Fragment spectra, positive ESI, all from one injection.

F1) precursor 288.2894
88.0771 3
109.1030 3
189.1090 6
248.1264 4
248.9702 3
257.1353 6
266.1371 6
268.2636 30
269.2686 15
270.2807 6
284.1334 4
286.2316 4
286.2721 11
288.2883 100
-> The ion is C17H38NO2+. Elutes at 206 s.

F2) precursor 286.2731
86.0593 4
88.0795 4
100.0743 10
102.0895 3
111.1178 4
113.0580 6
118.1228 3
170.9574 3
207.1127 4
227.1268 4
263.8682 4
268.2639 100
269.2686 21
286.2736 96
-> Ion C17H36NO2+, likely [M+H]+ of C17H35NO2; structure open. This scan alone may not settle the call. (p = 0.78). Elutes at 207 s.
Annotated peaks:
  m/z 100.0743 C5H10NO+ (C12H26O lost)
  m/z 268.2639 C17H34NO+ (H2O lost)
  m/z 286.2736 C17H36NO2+ precursor

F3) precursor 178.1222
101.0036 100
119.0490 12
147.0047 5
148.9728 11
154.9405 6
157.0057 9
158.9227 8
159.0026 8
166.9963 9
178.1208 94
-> Tentative composition C11H16NO+. This scan alone may not settle the call. Some main peaks are unassigned, so the spectrum may be mixed. Elutes at 214 s.

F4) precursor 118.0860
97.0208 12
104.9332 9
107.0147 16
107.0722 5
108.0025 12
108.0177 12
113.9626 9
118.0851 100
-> Tentative composition C5H12NO2+. Elutes at 219 s.

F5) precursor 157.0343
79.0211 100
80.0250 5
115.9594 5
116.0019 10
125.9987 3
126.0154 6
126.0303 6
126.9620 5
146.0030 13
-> Tentative composition C4H13O2S2+. (p = 0.89). Elutes at 220 s.
Annotated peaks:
  m/z 79.0211 C2H7OS+ (C2H6OS lost)

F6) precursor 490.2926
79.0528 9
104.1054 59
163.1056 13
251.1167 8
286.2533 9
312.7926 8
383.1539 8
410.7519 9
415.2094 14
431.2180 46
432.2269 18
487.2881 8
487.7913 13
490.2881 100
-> Tentative composition C22H46NNaO7P+. This scan alone may not settle the call. Elutes at 222 s.

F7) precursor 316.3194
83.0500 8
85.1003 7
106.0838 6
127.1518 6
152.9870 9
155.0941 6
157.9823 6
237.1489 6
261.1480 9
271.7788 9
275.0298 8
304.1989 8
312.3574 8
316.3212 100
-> Tentative composition C19H42NO2+. This scan alone may not settle the call. Elutes at 226 s.

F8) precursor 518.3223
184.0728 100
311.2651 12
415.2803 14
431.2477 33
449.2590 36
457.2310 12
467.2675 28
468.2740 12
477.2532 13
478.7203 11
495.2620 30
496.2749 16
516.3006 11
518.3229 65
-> Tentatively the lipid LPC 18:3 (C26H48NO7P, [M+H]+). Elutes at 228 s.

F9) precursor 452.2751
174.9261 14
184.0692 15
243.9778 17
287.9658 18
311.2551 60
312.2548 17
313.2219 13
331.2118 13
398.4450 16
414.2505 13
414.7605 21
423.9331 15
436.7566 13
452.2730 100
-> The ion is C21H43NO7P+. This scan alone may not settle the call. Elutes at 234 s.

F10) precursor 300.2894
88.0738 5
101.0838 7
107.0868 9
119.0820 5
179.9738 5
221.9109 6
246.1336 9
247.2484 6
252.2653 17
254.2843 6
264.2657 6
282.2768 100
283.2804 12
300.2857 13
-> Ion C18H38NO2+, likely [M+H]+ of C18H37NO2; structure open. (p = 0.86). Elutes at 234 s.
Annotated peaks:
  m/z 254.2843 C17H36N+ (CH2O2 lost)
  m/z 282.2768 C18H36NO+ (H2O lost)
  m/z 300.2857 C18H38NO2+ precursor

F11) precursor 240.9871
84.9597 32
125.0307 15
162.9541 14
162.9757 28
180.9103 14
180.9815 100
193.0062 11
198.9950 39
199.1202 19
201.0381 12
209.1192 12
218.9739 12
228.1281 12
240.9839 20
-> Likely inorganic or metal-containing ion. (p = 0.80). Elutes at 238 s.

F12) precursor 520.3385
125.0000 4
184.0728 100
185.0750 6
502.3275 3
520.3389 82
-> Probably LPC 18:2, C26H50NO7P, as [M+H]+. (p = 0.84). Elutes at 242 s.
Annotated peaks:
  m/z 125.0000 C2H6O4P+
  m/z 184.0728 C5H15NO4P+
  m/z 520.3389 C26H51NO7P+ precursor

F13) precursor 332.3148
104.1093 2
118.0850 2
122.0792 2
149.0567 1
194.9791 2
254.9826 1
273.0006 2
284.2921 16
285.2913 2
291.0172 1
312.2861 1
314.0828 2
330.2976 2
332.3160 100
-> Tentative composition C19H42NO3+. (p = 0.57). Elutes at 246 s.
Annotated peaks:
  m/z 118.0850 C5H12NO2+
  m/z 284.2921 C18H38NO+ (CH4O2 lost)
  m/z 332.3160 C19H42NO3+ precursor

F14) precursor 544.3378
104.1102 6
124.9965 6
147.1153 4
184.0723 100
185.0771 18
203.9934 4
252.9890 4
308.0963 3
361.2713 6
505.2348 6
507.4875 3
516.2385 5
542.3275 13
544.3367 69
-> Tentatively the lipid LPC 20:4 (C28H50NO7P, [M+H]+). This scan alone may not settle the call. (p = 0.54). Elutes at 247 s.
Annotated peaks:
  m/z 147.1153 C11H15+
  m/z 184.0723 C5H15NO4P+
  m/z 361.2713 C23H37O3+ (C5H14NO4P lost)
  m/z 544.3367 C28H51NO7P+ precursor

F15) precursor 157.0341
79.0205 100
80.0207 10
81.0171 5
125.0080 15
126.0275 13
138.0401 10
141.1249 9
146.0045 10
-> Tentative composition C4H13O2S2+. This scan alone may not settle the call. (p = 0.85). Elutes at 261 s.
Annotated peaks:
  m/z 79.0205 C2H7OS+ (C2H6OS lost)
  m/z 125.0080 C3H9OS2+ (CH4O lost)

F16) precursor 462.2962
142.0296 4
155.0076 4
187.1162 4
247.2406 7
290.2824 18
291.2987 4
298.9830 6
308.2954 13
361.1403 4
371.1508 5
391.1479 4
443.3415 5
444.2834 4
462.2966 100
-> Tentative composition C23H45NO6P+. The call may need more than this one scan. Elutes at 261 s.

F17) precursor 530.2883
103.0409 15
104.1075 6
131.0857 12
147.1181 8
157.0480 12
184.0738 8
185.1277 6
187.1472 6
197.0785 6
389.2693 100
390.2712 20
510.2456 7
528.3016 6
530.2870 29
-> Tentative composition C26H45NO8P+. This scan alone may not settle the call. (p = 0.78). Elutes at 265 s.
Annotated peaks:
  m/z 103.0409 C7H5N+•
  m/z 104.1075 C5H14NO+
  m/z 131.0857 C10H11+
  m/z 157.0480 C7H9O4+
  m/z 184.0738 C12H10NO+
  m/z 187.1472 C14H19+
  m/z 530.2870 C26H45NO8P+ precursor

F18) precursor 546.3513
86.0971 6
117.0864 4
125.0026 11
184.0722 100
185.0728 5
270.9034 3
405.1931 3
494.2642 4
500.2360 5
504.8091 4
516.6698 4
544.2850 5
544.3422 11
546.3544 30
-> Tentative composition C28H53NO7P+. This scan alone may not settle the call. (p = 0.79). Elutes at 265 s.
Annotated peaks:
  m/z 184.0722 C5H15NO4P+
  m/z 546.3544 C28H53NO7P+ precursor

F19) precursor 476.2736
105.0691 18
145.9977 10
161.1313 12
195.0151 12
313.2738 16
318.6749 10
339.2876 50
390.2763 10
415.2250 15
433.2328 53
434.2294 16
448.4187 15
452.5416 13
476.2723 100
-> Tentatively the lipid LPE 16:0 (C21H44NO7P, [M+Na]+). Elutes at 266 s.

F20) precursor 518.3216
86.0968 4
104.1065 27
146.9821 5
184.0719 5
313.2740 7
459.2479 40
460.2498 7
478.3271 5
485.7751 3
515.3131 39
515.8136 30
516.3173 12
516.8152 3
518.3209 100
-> Probably LPC 16:0, C24H50NO7P, as [M+Na]+. Elutes at 269 s.

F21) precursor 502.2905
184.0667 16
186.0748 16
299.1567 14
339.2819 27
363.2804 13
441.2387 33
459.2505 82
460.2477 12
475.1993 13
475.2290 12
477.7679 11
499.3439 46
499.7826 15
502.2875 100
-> The ion is C23H46NNaO7P+. This scan alone may not settle the call. Elutes at 280 s.

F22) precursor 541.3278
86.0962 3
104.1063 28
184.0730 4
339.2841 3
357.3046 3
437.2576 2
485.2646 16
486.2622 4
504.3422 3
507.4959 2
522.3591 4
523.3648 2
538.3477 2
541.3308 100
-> Losses from the precursor: C4H8 to 485.2646. Low-mass fragments fit 104.1063 C5H14NO+, 86.0962 C5H12N+. Often a marker: 104.1063 (choline); isomers are possible. Elutes at 283 s.

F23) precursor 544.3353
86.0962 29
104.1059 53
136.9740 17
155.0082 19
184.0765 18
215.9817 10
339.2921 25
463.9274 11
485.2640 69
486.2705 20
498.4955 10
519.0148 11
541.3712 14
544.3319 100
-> Ion C26H52NNaO7P+, likely [M+Na]+ of C26H52NO7P; structure open. Likely class: Glycerophospholipids. (p = 0.70). Elutes at 287 s.
Annotated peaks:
  m/z 86.0962 C5H12N+
  m/z 104.1059 C5H14NO+
  m/z 339.2921 C24H37N+•
  m/z 485.2640 C23H43NaO7P+ (C3H9N lost)
  m/z 544.3319 C26H52NNaO7P+ precursor

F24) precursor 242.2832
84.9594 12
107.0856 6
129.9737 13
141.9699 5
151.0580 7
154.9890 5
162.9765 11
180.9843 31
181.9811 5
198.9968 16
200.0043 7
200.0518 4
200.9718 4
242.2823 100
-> Tentative composition C16H36N+. This scan alone may not settle the call. Elutes at 287 s.

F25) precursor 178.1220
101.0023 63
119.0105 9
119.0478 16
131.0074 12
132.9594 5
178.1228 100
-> Tentative composition C11H16NO+. Elutes at 288 s.

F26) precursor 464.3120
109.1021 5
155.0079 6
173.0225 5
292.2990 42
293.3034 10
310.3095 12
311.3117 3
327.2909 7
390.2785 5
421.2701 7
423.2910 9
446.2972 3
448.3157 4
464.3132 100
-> Probably LPE O-18:2, C23H46NO6P, as [M+H]+. (p = 0.75). Elutes at 291 s.
Annotated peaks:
  m/z 292.2990 C20H38N+ (C3H9O6P lost)
  m/z 310.3095 C20H40NO+ (C3H7O5P lost)
  m/z 421.2701 C21H42O6P+ (C2H5N lost)
  m/z 464.3132 C23H47NO6P+ precursor

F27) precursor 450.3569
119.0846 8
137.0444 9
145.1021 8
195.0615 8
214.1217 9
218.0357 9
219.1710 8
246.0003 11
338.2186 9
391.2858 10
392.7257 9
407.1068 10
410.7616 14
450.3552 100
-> Tentative composition C27H48NO4+. This scan alone may not settle the call. Elutes at 295 s.

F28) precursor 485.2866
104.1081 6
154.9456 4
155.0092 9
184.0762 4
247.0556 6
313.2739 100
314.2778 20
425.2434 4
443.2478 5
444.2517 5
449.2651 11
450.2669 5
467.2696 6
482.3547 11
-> Probably LPG 16:0, C22H45O9P, as [M+H]+. (p = 0.73). Elutes at 296 s.
Annotated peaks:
  m/z 155.0092 C3H8O5P+
  m/z 247.0556 C6H16O8P+
  m/z 313.2739 C19H37O3+ (C3H9O6P lost)
  m/z 449.2651 C22H42O7P+ (2 H2O lost)

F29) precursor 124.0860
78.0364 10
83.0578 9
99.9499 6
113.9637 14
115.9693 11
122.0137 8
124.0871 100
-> Tentative composition C6H10N3+. This scan alone may not settle the call. Elutes at 298 s.

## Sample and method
Source: Mus musculus
Mass spectrometer: maXis
Data set: CalTech murine model autism study
